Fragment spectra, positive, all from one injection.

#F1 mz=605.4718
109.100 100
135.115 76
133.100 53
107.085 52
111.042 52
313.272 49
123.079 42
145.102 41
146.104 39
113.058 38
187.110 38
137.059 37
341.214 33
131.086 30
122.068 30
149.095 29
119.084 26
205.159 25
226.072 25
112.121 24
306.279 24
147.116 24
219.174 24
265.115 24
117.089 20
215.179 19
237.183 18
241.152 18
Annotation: Low-mass fragments fit 145.102 C11H13+, 131.086 C10H11+, 107.085 C8H11+. Observed at 15.9 min.

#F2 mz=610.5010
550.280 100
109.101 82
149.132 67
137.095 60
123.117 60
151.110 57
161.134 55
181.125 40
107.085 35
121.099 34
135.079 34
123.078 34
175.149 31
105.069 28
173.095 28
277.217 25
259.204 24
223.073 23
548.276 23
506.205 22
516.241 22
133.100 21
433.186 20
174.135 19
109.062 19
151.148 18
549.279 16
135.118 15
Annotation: Low-mass fragments fit 151.148 C11H19+, 149.132 C11H17+, 123.117 C9H15+, 109.101 C8H13+, 105.069 C8H9+. Observed at 15.9 min.

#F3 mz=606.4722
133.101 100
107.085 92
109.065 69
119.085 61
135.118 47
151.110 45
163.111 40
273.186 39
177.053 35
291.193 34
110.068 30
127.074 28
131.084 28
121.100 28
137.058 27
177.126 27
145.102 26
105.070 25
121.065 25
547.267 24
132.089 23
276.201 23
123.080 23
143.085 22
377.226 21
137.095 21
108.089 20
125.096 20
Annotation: Ion formula probably C36H64NO6+. Observed at 15.9 min.
Peak assignments: m/z 291.193 C18H27O3+; m/z 273.186 C18H25O2+; m/z 177.126 C12H17O+; m/z 177.053 C10H9O3+; m/z 163.111 C11H15O+; m/z 143.085 C11H11+; m/z 137.095 C9H13O+; m/z 137.058 C8H9O2+; m/z 131.084 C10H11+; m/z 127.074 C7H11O2+; m/z 125.096 C8H13O+; m/z 123.080 C8H11O+; m/z 121.065 C8H9O+; m/z 119.085 C9H11+; m/z 109.065 C7H9O+; m/z 107.085 C8H11+; m/z 105.070 C8H9+

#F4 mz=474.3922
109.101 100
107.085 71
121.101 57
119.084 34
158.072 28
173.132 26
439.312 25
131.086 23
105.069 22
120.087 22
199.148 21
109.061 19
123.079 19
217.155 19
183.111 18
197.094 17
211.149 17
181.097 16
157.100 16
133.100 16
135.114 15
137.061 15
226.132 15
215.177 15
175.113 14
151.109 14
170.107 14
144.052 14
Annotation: Ion formula probably C30H52NO3+. This scan alone may not settle the call. Observed at 15.9 min.
Peak assignments: m/z 215.177 C16H23+; m/z 199.148 C15H19+; m/z 197.094 C14H13O+; m/z 175.113 C12H15O+; m/z 173.132 C13H17+; m/z 157.100 C12H13+; m/z 131.086 C10H11+; m/z 123.079 C8H11O+; m/z 119.084 C9H11+; m/z 109.101 C8H13+; m/z 107.085 C8H11+; m/z 105.069 C8H9+

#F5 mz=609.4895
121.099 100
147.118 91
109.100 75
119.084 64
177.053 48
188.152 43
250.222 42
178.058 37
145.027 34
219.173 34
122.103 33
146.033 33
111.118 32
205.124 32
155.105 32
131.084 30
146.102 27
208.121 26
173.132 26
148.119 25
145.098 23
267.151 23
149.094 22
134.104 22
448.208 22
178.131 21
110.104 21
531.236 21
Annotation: Low-mass fragments fit 173.132 C13H17+. Observed at 15.9 min.

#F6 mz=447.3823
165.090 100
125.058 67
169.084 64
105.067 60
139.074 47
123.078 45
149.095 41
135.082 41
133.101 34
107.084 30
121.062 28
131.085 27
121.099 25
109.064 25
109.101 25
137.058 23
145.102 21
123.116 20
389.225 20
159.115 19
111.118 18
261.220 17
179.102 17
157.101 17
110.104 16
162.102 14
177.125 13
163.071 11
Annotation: Ion formula probably C29H51O3+. Observed at 15.9 min.
Peak assignments: m/z 261.220 C18H29O+; m/z 169.084 C9H13O3+; m/z 165.090 C10H13O2+; m/z 157.101 C12H13+; m/z 149.095 C10H13O+; m/z 145.102 C11H13+; m/z 139.074 C8H11O2+; m/z 137.058 C8H9O2+; m/z 131.085 C10H11+; m/z 125.058 C7H9O2+; m/z 123.116 C9H15+; m/z 111.118 C8H15+; m/z 109.101 C8H13+; m/z 109.064 C7H9O+; m/z 107.084 C8H11+

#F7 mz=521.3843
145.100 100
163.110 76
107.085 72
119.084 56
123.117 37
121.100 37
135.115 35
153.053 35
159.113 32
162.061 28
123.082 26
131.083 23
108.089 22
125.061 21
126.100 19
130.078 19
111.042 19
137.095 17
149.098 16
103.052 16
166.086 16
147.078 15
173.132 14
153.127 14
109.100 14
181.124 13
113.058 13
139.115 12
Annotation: Ion formula probably C31H53O6+. Observed at 16.0 min.
Peak assignments: m/z 173.132 C13H17+; m/z 153.127 C10H17O+; m/z 153.053 C8H9O3+; m/z 145.100 C11H13+; m/z 137.095 C9H13O+; m/z 135.115 C10H15+; m/z 123.117 C9H15+; m/z 119.084 C9H11+; m/z 113.058 C6H9O2+; m/z 109.100 C8H13+; m/z 107.085 C8H11+
Possible structures for C31H52O6 [M+H]+ (probability): CCC(OC)C(C)C1CC1C(O)C(C)C=CC=C(C)C1OC(=O)CC(O)CCC(C)(O)C(C)C=CC1C, p=0.15; something else, p=0.85

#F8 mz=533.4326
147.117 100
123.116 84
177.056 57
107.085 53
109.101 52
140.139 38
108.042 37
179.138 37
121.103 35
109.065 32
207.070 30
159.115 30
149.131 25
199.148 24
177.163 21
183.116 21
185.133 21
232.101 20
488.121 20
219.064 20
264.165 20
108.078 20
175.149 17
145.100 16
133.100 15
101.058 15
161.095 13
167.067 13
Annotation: Low-mass fragments fit 147.117 C11H15+, 123.116 C9H15+, 109.101 C8H13+, 107.085 C8H11+. Observed at 16.0 min.

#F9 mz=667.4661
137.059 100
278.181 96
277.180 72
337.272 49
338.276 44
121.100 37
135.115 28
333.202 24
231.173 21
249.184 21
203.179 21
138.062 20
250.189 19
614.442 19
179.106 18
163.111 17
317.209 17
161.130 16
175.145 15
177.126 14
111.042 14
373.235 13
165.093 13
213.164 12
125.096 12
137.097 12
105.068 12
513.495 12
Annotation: Not annotated. Observed at 16.0 min.

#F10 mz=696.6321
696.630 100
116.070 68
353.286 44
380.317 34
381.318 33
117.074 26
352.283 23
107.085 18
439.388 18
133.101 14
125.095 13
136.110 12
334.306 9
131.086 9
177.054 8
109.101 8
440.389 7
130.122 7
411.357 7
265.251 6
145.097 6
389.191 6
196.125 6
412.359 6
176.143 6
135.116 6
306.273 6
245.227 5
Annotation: Low-mass fragments fit 135.116 C10H15+, 131.086 C10H11+, 116.070 C5H10NO2+, 109.101 C8H13+. Observed at 16.0 min.

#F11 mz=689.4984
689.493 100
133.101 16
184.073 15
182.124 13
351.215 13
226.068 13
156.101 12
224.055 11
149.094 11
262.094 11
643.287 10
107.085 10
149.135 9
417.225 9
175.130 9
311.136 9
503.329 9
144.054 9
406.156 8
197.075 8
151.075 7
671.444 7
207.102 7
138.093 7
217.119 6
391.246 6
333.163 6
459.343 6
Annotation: No confident match or formula. Observed at 16.0 min.

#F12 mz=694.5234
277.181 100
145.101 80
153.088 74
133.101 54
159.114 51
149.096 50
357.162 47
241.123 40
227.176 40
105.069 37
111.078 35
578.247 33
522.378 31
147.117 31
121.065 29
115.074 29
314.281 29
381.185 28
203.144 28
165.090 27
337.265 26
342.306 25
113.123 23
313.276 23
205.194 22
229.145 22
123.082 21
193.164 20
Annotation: Low-mass fragments fit 147.117 C11H15+, 145.101 C11H13+, 105.069 C8H9+. Candidate ion formulas, none certain: C38H73NNaO8+ (score 0.13, explains 96%). Observed at 16.0 min.

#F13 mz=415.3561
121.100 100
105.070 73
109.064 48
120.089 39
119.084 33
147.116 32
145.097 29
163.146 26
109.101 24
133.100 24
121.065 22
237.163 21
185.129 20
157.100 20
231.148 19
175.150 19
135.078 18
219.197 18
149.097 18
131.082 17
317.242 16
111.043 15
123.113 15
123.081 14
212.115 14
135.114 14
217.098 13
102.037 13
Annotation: Ion formula probably C28H47O2+. Observed at 16.0 min.
Peak assignments: m/z 157.100 C12H13+; m/z 147.116 C11H15+; m/z 123.081 C8H11O+; m/z 121.065 C8H9O+; m/z 119.084 C9H11+; m/z 111.043 C6H7O2+; m/z 109.101 C8H13+; m/z 109.064 C7H9O+; m/z 105.070 C8H9+
Possible structures for C28H46O2 [M+H]+ (probability): Cholesterol Formate, CC(C)CCCC(C)C1CCC2C3CC=C4CC(OC=O)CCC4(C)C3CCC12C, p=0.23; C=C1C(=CC=C2CCCC3(C)C2CCC3C(C)CCC(C)C(C)C)CC(O)CC1O, p=0.07; CC(=O)OC1CCC2(C)C(=CC3C2CCC2(C)C(C(C)CCCC(C)C)CCC32)C1, p=0.04; something else, p=0.66

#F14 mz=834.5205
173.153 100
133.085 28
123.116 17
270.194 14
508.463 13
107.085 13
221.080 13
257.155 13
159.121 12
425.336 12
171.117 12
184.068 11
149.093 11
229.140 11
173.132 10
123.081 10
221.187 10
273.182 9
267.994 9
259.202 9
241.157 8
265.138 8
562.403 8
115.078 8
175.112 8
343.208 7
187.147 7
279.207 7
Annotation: Low-mass fragments fit 173.132 C13H17+, 171.117 C13H15+. Observed at 16.0 min.

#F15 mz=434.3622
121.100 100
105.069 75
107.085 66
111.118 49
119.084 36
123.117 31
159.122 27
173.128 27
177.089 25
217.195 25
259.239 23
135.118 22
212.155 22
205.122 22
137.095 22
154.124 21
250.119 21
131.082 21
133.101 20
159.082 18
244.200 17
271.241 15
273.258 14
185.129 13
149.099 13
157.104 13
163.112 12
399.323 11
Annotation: Ion C27H48NO3+, likely [M+NH4]+ of C27H44O3; structure open. Observed at 16.0 min.
Peak assignments: m/z 399.323 C27H43O2+ (H2O + NH3 lost); m/z 273.258 C20H33+; m/z 271.241 C20H31+; m/z 259.239 C19H31+; m/z 217.195 C16H25+; m/z 205.122 C13H17O2+; m/z 177.089 C11H13O2+; m/z 163.112 C11H15O+; m/z 137.095 C9H13O+; m/z 135.118 C10H15+; m/z 123.117 C9H15+; m/z 119.084 C9H11+; m/z 107.085 C8H11+; m/z 105.069 C8H9+
Possible structures for C27H44O3 [M+NH4]+ (probability): Calcitriol, C=C1C(=CC=C2CCCC3(C)C2CCC3C(C)CCCC(C)(C)O)CC(O)CC1O, p=0.17; C=C1CCC(O)(OO)CC1=CC=C1CCCC2(C)C1CCC2C(C)CCCC(C)C, p=0.11; 5alpha,8alpha-epidioxycholest-6-en-3beta-ol, CC(C)CCCC(C)C1CCC2C1(C)CCC1C23C=CC2(CC(O)CCC12C)OO3, p=0.11; 6-hydroperoxy-9,10-seco-4,7,10(19)-cholestatrien-3-ol, C=C1CCC(O)C=C1C(C=C1CCCC2(C)C1CCC2C(C)CCCC(C)C)OO, p=0.10; CC(C)CCCC(C)C1CCC2C(=CC3OOCC4=C3CC(O)CC4)CCCC21C, p=0.06; something else, p=0.45

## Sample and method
Source: Oldenlandia diffusa
Mass spectrometer: 6545 Q-TOF LC/MS
Preparation in this study: 50% ethanol extract; LC-Q-TOF (Agilent 6545), positive ion mode, data-dependent acquisition.
Extract: 50% ethanol
Material: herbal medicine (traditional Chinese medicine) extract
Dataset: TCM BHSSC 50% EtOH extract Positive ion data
